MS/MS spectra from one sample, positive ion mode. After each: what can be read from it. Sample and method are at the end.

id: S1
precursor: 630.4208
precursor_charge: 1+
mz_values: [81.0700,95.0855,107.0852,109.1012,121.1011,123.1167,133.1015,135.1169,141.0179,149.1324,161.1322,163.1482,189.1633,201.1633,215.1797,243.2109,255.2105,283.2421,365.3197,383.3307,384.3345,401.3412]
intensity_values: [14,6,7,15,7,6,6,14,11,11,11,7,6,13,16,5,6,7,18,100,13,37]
assignment: ["C6H9+","C7H11+","C8H11+","C8H13+","C9H13+","C9H15+","C10H13+","C10H15+","C6H5O4+","C11H17+","C12H17+","C12H19+","C14H21+","C15H21+","C16H23+","C18H27+","C19H27+","C21H31+",null,null,null,"C27H45O2+"]
ID: Likely formula C33H56O10 ([M+NH4]+, ion C33H60NO10+). Estimated probability 0.96. RT 303 s.

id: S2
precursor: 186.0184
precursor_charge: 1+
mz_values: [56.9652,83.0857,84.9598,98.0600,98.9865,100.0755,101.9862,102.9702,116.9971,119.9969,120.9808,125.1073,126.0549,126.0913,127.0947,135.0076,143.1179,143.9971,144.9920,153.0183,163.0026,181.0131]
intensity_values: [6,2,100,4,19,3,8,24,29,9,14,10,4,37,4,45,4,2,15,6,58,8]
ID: No formula scored well. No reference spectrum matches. RT 303 s.

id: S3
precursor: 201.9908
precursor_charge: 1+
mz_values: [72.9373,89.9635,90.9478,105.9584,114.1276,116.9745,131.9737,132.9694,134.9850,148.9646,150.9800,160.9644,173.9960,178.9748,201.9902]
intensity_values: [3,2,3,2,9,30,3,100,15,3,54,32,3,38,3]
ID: Likely inorganic or metal-containing ion. Estimated probability 0.80. RT 307 s.

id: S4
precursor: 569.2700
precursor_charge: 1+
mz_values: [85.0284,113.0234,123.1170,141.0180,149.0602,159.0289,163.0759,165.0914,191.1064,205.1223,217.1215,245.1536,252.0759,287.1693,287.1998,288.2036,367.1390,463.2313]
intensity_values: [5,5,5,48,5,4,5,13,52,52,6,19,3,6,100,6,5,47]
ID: Low-mass fragments fit 165.0914 C10H13O2+, 123.1170 C9H15+, 85.0284 C4H5O2+. Tentative formulas, best first: C27H41N2O11+ 0.44. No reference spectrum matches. RT 311 s.

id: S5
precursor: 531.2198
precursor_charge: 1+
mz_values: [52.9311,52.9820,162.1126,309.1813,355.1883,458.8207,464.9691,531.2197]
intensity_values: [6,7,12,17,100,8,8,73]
assignment: [null,null,null,"C19H26NaO2+","C20H28NaO4+",null,null,"C26H36NaO10+ (precursor)"]
ID: Ion formula probably C26H36NaO10+. Estimated probability 0.73. RT 311 s.

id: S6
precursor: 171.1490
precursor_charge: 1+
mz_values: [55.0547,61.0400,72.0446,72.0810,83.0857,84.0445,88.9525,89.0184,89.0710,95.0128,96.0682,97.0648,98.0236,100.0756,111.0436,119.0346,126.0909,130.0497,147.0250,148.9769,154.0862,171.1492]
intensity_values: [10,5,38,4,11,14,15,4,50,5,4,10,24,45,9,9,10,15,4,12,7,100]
assignment: ["C4H7+",null,"C3H6NO+","C4H10N+","C6H11+","C4H6NO+",null,null,"C3H9N2O+",null,null,"C6H9O+",null,"C5H10NO+",null,null,"C7H12NO+",null,null,null,null,"C9H19N2O+ (precursor)"]
ID: Tentatively 3-Cyclohexyl-1,1-dimethylurea, CN(C)C(=O)NC1CCCCC1 or a related isomer (C9H18N2O, [M+H]+). Estimated probability 0.55. RT 311 s.
Structure candidates for C9H18N2O [M+H]+, most likely first: 3-Cyclohexyl-1,1-dimethylurea, CN(C)C(=O)NC1CCCCC1 0.43 | other 0.57

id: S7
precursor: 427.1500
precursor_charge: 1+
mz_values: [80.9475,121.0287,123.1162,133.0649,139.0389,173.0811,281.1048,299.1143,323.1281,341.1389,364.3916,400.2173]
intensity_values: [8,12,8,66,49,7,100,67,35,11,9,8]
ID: Tentative formulas, best first: C22H23N2O7+ 0.76. Top candidate: [M+H]+ of C22H22N2O7. Under C22H23N2O7+: fragment formulas: 341.1389 C20H21O5+, 323.1281 C20H19O4+, 173.0811 C8H13O4+, 139.0389 C7H7O3+, 133.0649 C9H9O+, 123.1162 C9H15+, 121.0287 C7H5O2+. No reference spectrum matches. RT 312 s.

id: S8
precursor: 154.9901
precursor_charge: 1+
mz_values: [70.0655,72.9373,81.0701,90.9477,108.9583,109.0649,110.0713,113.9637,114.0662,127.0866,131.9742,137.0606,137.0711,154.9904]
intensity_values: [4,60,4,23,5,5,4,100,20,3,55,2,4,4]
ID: Likely inorganic or metal-containing ion. Estimated probability 0.80. RT 313 s.

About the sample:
Organism: Homo sapiens
Acquired on: Q Exactive
Preparation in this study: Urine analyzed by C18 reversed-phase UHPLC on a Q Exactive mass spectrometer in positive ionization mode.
Sample: clinical group: healthy; material: urine; method: C18 RP-UHPLC positive mode, Q Exactive
Project: SEED Grants - - Urine
Tags: GNPS, Urine, SEED Grants, Metabolomics
